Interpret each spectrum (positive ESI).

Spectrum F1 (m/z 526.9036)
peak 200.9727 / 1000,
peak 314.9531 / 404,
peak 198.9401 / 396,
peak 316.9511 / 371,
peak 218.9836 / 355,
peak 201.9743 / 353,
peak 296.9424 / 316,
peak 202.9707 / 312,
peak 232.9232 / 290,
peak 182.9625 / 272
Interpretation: Likely inorganic or metal-containing ion. Eluted at 1.0 min.

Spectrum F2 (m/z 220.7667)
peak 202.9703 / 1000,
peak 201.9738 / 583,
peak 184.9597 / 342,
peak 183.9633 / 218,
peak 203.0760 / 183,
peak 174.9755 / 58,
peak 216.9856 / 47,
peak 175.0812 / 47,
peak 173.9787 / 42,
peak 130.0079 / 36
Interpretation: Likely inorganic or metal-containing ion. Eluted at 1.0 min.

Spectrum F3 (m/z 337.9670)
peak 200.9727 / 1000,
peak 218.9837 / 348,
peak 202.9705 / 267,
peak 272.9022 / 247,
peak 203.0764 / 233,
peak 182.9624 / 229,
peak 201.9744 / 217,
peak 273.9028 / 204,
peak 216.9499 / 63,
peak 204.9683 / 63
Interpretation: Likely inorganic or metal-containing ion. Eluted at 1.0 min.

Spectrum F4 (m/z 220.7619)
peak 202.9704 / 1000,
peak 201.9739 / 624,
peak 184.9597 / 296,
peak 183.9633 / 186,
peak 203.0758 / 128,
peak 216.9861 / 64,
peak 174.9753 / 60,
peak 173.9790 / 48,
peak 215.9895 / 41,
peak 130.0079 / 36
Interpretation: Likely inorganic or metal-containing ion. Eluted at 1.0 min.

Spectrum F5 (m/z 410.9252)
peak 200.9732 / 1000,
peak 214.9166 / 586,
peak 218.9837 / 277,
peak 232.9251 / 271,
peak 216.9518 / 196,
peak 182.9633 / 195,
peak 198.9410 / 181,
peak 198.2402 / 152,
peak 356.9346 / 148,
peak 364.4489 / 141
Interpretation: Likely inorganic or metal-containing ion. Eluted at 1.1 min.

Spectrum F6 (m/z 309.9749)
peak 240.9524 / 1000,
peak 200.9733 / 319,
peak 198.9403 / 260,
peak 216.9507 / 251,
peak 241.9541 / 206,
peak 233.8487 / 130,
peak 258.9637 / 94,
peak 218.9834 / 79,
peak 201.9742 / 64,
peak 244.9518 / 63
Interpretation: Likely inorganic or metal-containing ion. Eluted at 1.1 min.

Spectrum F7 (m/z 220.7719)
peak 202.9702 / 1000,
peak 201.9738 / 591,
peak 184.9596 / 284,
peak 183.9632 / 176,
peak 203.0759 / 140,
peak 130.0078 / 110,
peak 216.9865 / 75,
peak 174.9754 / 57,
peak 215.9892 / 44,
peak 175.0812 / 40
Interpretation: Likely inorganic or metal-containing ion. Eluted at 1.1 min.

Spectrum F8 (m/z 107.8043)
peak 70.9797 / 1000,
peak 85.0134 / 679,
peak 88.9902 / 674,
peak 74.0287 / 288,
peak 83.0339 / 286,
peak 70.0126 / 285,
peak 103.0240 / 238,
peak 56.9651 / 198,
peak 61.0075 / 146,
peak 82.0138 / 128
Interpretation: Formula: undetermined. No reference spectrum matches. Eluted at 1.1 min.

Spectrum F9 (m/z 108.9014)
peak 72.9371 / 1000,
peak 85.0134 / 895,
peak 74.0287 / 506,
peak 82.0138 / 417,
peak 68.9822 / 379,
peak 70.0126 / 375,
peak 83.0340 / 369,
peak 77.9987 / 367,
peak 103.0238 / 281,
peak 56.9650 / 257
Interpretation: Formula: undetermined. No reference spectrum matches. Eluted at 1.1 min.

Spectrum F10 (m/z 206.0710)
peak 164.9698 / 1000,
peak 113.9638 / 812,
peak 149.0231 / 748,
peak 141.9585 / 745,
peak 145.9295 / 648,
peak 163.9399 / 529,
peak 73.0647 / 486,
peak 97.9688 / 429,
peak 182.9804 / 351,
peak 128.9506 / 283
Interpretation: Formula: undetermined. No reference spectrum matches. Eluted at 1.2 min.

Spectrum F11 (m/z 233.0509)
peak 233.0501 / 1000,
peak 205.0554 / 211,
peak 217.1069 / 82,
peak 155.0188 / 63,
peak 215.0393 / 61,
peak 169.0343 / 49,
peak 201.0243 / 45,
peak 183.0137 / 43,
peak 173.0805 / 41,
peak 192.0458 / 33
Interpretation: Mass differences fit H2O to 215.0393, CO to 205.0554, CH4O to 201.0243, CH2O2 + H2O to 169.0343. Formula: undetermined. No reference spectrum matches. Eluted at 1.2 min.

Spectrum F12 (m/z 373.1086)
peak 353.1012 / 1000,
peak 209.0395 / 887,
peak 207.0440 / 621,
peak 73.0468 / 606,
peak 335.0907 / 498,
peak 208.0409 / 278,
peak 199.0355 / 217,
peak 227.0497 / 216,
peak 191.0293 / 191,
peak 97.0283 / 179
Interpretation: Mass differences fit HF to 353.1012, C6H10O4 to 227.0497. Formula: undetermined. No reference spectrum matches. Eluted at 1.4 min.

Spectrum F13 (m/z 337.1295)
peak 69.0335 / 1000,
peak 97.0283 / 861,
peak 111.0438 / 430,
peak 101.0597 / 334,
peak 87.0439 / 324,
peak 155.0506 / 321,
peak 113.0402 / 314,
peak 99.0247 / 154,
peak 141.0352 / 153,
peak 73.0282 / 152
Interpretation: Fragments with one fitting formula: 87.0439 C4H7O2+, 73.0282 C3H5O2+. Formula: undetermined. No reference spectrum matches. Eluted at 1.4 min.

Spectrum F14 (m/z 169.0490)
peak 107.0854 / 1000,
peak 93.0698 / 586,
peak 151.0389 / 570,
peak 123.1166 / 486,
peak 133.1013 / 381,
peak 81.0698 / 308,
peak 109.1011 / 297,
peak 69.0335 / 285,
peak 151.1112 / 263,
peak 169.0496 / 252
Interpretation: Ion C8H9O4+, likely [M+H]+ of C8H8O4; structure open. Eluted at 1.4 min.

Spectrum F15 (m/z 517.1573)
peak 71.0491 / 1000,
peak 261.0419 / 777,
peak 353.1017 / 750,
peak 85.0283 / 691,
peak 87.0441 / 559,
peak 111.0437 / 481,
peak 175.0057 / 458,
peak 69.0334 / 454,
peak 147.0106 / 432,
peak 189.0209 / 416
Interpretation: Fragments with one fitting formula: 87.0441 C4H7O2+, 85.0283 C4H5O2+. Formula: undetermined. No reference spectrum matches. Eluted at 1.4 min.

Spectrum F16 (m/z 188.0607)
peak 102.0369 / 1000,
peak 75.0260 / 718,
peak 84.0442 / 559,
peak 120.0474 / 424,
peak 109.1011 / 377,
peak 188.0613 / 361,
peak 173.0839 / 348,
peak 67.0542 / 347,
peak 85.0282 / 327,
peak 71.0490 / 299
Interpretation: Fragments with one fitting formula: 109.1011 C8H13+. Formula: undetermined. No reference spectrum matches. Eluted at 1.4 min.

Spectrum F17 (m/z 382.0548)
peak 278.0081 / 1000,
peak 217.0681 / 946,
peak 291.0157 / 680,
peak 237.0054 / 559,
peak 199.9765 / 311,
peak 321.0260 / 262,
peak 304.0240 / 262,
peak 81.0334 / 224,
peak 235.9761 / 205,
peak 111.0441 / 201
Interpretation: Fragments with one fitting formula: 111.0441 C6H7O2+. Candidate ion formulas, none certain: C11H16N3O10S+ (score 0.08, explains 100%). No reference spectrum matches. Eluted at 1.4 min.

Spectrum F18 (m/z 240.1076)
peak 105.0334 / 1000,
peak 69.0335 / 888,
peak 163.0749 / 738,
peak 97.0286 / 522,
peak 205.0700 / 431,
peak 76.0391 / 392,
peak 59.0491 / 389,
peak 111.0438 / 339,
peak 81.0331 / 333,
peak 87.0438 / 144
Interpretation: Composition C8H18NO7+; not identified further. A better scan would help confirm this. Eluted at 1.4 min.
Peaks:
m/z 59.0491 C3H7O+ loss of C5H11NO6
m/z 69.0335 C4H5O+ loss of C4H13NO6
m/z 81.0331 C5H5O+ loss of C3H13NO6
m/z 87.0438 C4H7O2+ loss of C4H11NO5
m/z 97.0286 C5H5O2+ loss of C3H13NO5
m/z 105.0334 C7H5O+ loss of CH13NO6
m/z 111.0438 C6H7O2+ loss of C2H11NO5
m/z 205.0700 C8H13O6+ loss of H2O + NH3

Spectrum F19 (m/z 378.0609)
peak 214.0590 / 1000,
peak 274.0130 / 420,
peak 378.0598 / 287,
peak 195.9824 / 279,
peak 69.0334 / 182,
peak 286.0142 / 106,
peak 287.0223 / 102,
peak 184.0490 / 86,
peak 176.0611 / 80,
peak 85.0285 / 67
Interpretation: Fragments with one fitting formula: 85.0285 C4H5O2+. Candidate ion formulas, none certain: C12H16N3O9S+ (score 0.12, explains 92%). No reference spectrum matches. Eluted at 1.4 min.

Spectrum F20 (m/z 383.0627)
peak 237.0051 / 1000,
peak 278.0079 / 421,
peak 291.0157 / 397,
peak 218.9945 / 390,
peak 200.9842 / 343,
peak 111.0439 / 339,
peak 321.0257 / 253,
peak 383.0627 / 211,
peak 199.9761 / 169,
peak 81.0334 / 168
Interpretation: Likely iron adduct ion: FeC12H23O10+. Eluted at 1.4 min.

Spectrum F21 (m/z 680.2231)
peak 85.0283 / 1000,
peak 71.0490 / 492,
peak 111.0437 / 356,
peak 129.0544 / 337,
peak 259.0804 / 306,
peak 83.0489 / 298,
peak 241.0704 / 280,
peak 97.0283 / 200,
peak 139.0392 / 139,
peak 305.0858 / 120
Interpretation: [M+NH4]+ of C24H38O21; a weak lead is CC1OC(O)C(OC2OC(C(=O)O)C(OC3OC(C)C(O)C(O)C3OC3OC(C(=O)O)C(O)C(O)C3O)C(O)C2O)C(O)C1O or something close to it. Eluted at 1.5 min.
Peaks:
m/z 71.0490 C4H7O+
m/z 83.0489 C5H7O+
m/z 85.0283 C4H5O2+
m/z 97.0283 C5H5O2+
m/z 111.0437 C6H7O2+
m/z 129.0544 C6H9O3+
m/z 139.0392 C7H7O3+
m/z 241.0704 C11H13O6+
m/z 259.0804 C11H15O7+
m/z 305.0858 C12H17O9+

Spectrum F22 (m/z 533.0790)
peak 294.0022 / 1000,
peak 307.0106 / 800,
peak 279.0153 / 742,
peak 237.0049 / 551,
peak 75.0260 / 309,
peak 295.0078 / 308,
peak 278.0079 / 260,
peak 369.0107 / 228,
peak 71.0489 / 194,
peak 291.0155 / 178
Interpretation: Candidate ion formulas, none certain: C21H25O12S2+ (score 0.09, explains 97%). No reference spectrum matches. Eluted at 1.5 min.

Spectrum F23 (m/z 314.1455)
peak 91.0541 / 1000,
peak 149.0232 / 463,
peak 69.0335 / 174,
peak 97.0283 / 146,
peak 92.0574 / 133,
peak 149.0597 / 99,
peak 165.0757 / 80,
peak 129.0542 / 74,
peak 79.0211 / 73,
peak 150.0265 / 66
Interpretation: Fragments with one fitting formula: 91.0541 C7H7+. Possible markers: 91.0541 (benzyl or tropylium). Formula: undetermined. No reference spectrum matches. Eluted at 1.5 min.

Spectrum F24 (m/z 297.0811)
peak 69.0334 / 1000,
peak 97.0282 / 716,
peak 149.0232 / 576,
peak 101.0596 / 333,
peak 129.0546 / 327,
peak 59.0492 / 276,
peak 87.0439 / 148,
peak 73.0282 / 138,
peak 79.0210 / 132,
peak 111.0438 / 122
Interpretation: Fragments with one fitting formula: 129.0546 C6H9O3+, 87.0439 C4H7O2+, 73.0282 C3H5O2+, 59.0492 C3H7O+. Formula: undetermined. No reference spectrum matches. Eluted at 1.6 min.

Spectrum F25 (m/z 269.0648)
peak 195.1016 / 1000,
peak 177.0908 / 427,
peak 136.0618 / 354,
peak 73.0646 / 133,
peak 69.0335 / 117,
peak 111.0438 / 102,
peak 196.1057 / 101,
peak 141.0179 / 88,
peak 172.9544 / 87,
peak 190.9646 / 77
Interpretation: Formula: undetermined. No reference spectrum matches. Eluted at 1.6 min.

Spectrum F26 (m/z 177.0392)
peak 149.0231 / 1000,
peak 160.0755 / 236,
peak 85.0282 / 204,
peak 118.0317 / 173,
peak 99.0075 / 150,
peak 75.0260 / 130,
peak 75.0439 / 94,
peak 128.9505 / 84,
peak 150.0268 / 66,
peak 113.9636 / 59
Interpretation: Ion C6H9O6+, likely [M+H]+ of C6H8O6; structure open. Much of the strong signal is not assigned to this ion. Eluted at 1.6 min.

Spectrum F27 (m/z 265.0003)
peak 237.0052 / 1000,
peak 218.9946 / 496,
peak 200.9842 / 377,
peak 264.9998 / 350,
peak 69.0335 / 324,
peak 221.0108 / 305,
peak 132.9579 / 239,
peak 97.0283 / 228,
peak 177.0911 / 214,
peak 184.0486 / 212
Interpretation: Likely iron adduct ion: FeC7H13O7+. Eluted at 1.6 min.

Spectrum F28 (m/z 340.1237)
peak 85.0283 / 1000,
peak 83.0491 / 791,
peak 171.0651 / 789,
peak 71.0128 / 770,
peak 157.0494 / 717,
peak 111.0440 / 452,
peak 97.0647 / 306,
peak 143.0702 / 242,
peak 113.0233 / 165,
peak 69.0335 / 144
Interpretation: Ion C12H22NO10+, likely [M+NH4]+ of C12H18O10; structure open. Eluted at 1.6 min.
Peaks:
m/z 69.0335 C4H5O+
m/z 71.0128 C3H3O2+
m/z 83.0491 C5H7O+
m/z 85.0283 C4H5O2+
m/z 97.0647 C6H9O+
m/z 111.0440 C6H7O2+
m/z 113.0233 C5H5O3+
m/z 143.0702 C7H11O3+ loss of C5H11NO7
m/z 157.0494 C7H9O4+ loss of C5H13NO6
m/z 171.0651 C8H11O4+ loss of C4H11NO6
Possible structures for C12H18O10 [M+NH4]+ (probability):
Lepidimoic acid, CC1OC(O)C(OC2OC(C(=O)O)=CC(O)C2O)C(O)C1O, p=0.17
CC(O)C(O)C(O)C(C=O)OC1OC(C(=O)O)=CC(O)C1O, p=0.03
something else, p=0.80

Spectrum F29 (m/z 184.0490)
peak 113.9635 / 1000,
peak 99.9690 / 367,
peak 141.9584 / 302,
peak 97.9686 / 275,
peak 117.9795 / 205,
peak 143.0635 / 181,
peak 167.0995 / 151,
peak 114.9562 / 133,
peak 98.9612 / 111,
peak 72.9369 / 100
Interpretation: Formula: undetermined. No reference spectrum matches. Eluted at 1.7 min.

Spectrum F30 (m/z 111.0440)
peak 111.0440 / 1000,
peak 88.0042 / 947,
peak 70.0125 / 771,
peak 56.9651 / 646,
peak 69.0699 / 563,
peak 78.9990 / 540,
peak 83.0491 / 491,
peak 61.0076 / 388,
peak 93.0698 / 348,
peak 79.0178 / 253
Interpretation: Ion C6H7O2+, likely [M+H]+ of C6H6O2; structure open. Much of the strong signal is not assigned to this ion. Eluted at 1.7 min.

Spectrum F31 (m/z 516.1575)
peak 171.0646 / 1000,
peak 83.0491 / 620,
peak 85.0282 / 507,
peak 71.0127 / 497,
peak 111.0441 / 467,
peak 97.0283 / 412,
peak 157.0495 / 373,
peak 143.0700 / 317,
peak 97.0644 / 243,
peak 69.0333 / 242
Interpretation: Fragments with one fitting formula: 85.0282 C4H5O2+, 71.0127 C3H3O2+. Candidate ion formulas, none certain: C18H30NO16+ (score 0.45, explains 100%). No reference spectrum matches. Eluted at 1.7 min.

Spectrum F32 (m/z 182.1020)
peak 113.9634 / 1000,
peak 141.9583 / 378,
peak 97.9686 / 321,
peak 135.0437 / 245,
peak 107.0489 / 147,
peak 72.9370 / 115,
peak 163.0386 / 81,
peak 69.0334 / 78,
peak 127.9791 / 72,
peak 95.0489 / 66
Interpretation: Ion C6H16NO5+, likely [M+NH4]+ of C6H12O5; structure open. Much of the strong signal is not assigned to this ion. Eluted at 1.8 min.

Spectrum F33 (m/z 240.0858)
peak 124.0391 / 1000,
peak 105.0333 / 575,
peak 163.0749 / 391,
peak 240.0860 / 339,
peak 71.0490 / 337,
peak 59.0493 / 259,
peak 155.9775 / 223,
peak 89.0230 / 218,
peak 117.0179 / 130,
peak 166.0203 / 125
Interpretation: Candidate ion formulas, none certain: C11H14NO5+ (score 0.61, explains 81%). Top candidate: [M+H]+ of C11H13NO5. Assuming C11H14NO5+: fragment formulas: 163.0749 C10H11O2+, 124.0391 C6H6NO2+, 117.0179 C4H5O4+, 105.0333 C7H5O+, 89.0230 C3H5O3+, 71.0490 C4H7O+, 59.0493 C3H7O+. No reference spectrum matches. Eluted at 1.9 min.

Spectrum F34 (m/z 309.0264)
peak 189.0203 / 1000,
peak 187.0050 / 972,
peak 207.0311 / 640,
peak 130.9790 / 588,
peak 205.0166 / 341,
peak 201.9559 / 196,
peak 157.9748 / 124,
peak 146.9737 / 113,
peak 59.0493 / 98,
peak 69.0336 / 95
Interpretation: Mass differences fit C6H10O5 to 146.9737. Fragments with one fitting formula: 69.0336 C4H5O+, 59.0493 C3H7O+. Formula: undetermined. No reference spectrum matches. Eluted at 2.0 min.

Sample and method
The study covers: Aspergillaceae sp., Meruliaceae sp.
MS platform: Q Exactive Plus
Sample: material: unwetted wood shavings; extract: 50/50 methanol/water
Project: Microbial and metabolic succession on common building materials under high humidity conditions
